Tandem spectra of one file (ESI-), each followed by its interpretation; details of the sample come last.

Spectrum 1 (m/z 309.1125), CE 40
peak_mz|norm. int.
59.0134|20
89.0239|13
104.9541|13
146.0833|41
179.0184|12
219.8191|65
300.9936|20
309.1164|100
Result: Unassigned. The spectrum may be mixed. tR 3.0 min.

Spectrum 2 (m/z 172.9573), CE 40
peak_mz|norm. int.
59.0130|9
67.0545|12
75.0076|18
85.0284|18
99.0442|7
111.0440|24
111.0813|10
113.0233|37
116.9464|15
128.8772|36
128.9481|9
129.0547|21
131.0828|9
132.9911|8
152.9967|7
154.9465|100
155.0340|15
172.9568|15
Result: Mass differences fit H2O to 154.9465. The spectrum may be mixed. tR 3.0 min.

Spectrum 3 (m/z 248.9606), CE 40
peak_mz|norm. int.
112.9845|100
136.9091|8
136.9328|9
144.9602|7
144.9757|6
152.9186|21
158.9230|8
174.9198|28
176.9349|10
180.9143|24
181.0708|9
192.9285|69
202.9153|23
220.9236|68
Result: Reads as inorganic or metal-containing ion. Estimated probability 0.80. The spectrum may be mixed. tR 3.0 min.

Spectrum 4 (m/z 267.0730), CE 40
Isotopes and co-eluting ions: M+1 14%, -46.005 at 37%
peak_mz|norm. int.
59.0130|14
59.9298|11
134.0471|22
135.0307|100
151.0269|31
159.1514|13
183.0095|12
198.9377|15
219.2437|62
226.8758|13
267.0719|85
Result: Mass differences fit C5H8O4 to 135.0307. tR 3.0 min.

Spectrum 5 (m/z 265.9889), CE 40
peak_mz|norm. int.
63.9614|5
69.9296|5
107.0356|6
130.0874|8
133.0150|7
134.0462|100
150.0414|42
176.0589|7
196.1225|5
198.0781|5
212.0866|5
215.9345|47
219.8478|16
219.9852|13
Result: Unassigned. The spectrum may be mixed. tR 2.9 min.

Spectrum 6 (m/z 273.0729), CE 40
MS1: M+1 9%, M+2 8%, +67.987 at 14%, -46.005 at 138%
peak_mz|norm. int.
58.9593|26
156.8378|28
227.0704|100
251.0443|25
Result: Best ion formula, uncertain: C10H13N2O7-. tR 3.0 min.

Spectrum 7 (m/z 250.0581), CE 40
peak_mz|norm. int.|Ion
96.9597|26|
99.9739|17|
134.0460|100|C5H4N5-
160.9806|18|
Result: Best ion formula, uncertain: C9H8N5O4-. Estimated probability 0.78. The spectrum may be mixed. tR 3.0 min.

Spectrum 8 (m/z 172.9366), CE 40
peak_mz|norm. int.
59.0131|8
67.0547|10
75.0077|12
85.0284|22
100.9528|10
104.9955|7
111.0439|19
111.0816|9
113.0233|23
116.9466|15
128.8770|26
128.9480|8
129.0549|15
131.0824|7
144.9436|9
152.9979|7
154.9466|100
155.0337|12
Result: No annotation. The spectrum may be mixed. tR 3.0 min.

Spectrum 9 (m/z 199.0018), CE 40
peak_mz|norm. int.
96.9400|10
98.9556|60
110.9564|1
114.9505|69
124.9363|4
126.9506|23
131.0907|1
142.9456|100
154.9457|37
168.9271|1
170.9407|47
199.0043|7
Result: Reads as inorganic or metal-containing ion. Estimated probability 0.80. The spectrum may be mixed. tR 3.0 min.

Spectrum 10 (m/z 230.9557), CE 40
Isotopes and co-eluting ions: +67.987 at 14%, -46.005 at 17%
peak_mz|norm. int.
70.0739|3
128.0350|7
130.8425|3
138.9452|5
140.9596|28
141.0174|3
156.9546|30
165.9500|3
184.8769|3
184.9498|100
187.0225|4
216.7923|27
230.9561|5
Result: Reads as inorganic or metal-containing ion. Estimated probability 0.80. tR 3.0 min.

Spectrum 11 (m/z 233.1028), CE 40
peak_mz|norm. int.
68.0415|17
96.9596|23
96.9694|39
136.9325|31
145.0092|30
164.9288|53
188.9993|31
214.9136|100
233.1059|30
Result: Reads as inorganic or metal-containing ion. This scan alone may not settle the call. Estimated probability 0.78. The spectrum may be mixed. tR 2.9 min.

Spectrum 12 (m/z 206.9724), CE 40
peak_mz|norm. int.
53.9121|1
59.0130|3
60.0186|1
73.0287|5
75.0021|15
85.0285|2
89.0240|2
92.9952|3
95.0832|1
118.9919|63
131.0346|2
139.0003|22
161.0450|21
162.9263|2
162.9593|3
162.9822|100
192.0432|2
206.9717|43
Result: Mass differences fit CO2 to 162.9822. The spectrum may be mixed. tR 3.0 min.

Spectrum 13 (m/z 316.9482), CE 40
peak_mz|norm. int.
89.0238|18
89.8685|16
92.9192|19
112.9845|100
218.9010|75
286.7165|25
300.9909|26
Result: Reads as inorganic or metal-containing ion. Estimated probability 0.65. The spectrum may be mixed. tR 3.0 min.

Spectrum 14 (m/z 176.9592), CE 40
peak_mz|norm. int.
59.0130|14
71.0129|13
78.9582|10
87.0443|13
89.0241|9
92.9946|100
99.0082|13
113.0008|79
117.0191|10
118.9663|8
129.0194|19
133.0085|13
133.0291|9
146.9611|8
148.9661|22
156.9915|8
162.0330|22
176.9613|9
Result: Not annotated. The spectrum may be mixed. tR 2.9 min.

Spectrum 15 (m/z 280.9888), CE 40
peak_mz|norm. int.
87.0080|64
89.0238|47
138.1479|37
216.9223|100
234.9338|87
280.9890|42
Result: Reads as inorganic or metal-containing ion. This scan alone may not settle the call. Estimated probability 0.78. The spectrum may be mixed. tR 3.0 min.

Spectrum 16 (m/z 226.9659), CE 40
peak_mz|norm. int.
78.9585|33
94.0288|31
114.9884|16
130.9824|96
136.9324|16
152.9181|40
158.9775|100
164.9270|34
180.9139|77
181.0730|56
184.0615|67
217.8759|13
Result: Reads as inorganic or metal-containing ion. This scan alone may not settle the call. Estimated probability 0.78. The spectrum may be mixed. tR 3.0 min.

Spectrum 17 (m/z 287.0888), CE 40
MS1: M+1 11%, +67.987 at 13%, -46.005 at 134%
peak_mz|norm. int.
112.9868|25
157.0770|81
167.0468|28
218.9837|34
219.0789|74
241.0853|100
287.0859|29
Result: Best ion formula, uncertain: C11H15N2O7-. This scan alone may not settle the call. tR 3.0 min.

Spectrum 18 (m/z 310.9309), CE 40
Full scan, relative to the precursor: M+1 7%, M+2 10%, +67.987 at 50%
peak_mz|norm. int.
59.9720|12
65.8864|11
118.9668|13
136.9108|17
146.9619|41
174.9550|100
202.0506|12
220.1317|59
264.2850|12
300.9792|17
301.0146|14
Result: Reads as inorganic or metal-containing ion. Estimated probability 0.65. tR 3.0 min.

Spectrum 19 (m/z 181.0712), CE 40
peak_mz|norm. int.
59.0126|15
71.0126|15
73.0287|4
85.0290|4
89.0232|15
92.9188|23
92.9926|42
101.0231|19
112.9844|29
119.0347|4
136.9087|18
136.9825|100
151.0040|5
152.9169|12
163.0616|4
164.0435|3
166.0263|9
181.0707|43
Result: Best ion formula, uncertain: C6H13O6-. This scan alone may not settle the call. Much of the strong signal is not assigned to this ion. The spectrum may be mixed. tR 3.0 min.

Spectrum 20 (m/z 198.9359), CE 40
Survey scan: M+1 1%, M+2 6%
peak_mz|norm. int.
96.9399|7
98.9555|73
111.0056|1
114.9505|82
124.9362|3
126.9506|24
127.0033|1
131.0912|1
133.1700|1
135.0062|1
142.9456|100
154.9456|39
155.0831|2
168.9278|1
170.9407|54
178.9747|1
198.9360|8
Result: Reads as inorganic or metal-containing ion. Estimated probability 0.80. tR 3.0 min.

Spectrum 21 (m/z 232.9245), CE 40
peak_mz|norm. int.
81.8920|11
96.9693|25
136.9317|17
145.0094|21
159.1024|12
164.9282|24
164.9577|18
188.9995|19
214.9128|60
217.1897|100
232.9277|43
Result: Reads as inorganic or metal-containing ion. This scan alone may not settle the call. Estimated probability 0.78. The spectrum may be mixed. tR 3.0 min.

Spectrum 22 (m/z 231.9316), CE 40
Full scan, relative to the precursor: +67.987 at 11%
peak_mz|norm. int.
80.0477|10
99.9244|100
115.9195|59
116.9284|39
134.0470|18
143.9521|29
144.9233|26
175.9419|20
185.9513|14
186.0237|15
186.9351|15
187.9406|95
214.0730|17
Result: Reads as inorganic or metal-containing ion. Estimated probability 0.80. tR 3.0 min.

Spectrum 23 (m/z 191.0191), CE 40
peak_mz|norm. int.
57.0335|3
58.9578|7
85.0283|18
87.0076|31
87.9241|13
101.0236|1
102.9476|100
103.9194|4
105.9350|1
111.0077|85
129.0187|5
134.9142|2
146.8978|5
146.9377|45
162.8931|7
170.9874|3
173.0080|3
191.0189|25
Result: Likely Citric acid, O=C(O)CC(O)(CC(=O)O)C(=O)O (C6H8O7, [M-H]-). The spectrum may be mixed. tR 3.0 min.

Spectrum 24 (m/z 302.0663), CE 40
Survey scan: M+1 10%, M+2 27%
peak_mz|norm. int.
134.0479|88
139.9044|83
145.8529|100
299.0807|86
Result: Best ion formula, uncertain: C10H13ClN5O4-. tR 3.0 min.

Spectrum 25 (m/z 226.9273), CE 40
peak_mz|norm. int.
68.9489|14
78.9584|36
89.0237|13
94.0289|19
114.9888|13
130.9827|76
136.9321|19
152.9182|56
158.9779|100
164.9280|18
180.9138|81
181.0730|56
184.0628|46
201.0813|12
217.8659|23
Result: Reads as inorganic or metal-containing ion. Estimated probability 0.80. The spectrum may be mixed. tR 3.0 min.

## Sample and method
Organism: Triticum aestivum
Mass spectrometer: Thermo Q Exactive HF-X Orbitrap
Study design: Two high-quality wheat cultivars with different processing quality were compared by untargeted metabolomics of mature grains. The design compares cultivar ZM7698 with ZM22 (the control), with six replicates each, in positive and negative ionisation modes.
Run details: extract: 80% methanol; method: negative polarity, C18; material: grain; strain: Zhoumai 22; chromatography: Reversed phase; Thermo Hypersil GOLD C18 (100 x 2.1mm, 1.9um)
Data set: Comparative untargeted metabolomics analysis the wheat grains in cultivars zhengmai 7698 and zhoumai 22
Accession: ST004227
